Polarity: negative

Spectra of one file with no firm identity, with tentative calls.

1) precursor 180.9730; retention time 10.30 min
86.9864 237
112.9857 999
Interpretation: Likely inorganic or metal-containing ion. Estimated probability 0.80.

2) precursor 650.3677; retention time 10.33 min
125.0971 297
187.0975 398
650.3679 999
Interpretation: A weak lead: PE 26:2;O3, C31H58NO11P, [M-H]-. Estimated probability 0.84.
Assigned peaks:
650.3679 C31H57NO11P- (precursor)
187.0975 C9H15O4-
125.0971 C8H13O-

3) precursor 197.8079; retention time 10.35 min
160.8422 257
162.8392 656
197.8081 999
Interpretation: Likely inorganic or metal-containing ion. A better scan would help confirm this. Estimated probability 0.78.

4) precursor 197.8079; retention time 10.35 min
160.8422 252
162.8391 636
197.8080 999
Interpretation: Likely inorganic or metal-containing ion. A better scan would help confirm this. Estimated probability 0.78.

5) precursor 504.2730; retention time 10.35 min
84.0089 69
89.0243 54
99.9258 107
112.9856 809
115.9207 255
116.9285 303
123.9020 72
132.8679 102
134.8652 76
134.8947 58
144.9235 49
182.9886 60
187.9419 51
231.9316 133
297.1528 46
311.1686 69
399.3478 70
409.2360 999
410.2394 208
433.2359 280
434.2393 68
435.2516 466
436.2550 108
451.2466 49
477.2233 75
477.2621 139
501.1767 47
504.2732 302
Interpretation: Ion formula C24H43NO8P-; adduct and structure open. A better scan would help confirm this.

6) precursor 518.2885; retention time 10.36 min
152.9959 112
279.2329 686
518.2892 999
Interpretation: Ion C25H45NO8P-, likely [M-H]- of C25H46NO8P; structure open. Estimated probability 0.97.
Assigned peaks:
518.2892 C25H45NO8P- (precursor)
279.2329 C18H31O2-
152.9959 C3H6O5P-
Chance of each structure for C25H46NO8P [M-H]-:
CCCCCC=CCC=CCCCCCCCC(=O)OCC(O)COP(=O)(O)OCCNC(C)=O 42%
CCCCCC=CCC=CCCCCCCCC(=O)OC(CO)COP(=O)(O)OCCNC(C)=O (in silico) 4%
none of these 54%

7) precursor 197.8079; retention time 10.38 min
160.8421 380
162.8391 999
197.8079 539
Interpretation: Likely inorganic or metal-containing ion. A better scan would help confirm this. Estimated probability 0.78.

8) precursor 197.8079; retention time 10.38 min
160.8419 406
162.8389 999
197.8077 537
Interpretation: Likely inorganic or metal-containing ion. A better scan would help confirm this. Estimated probability 0.78.
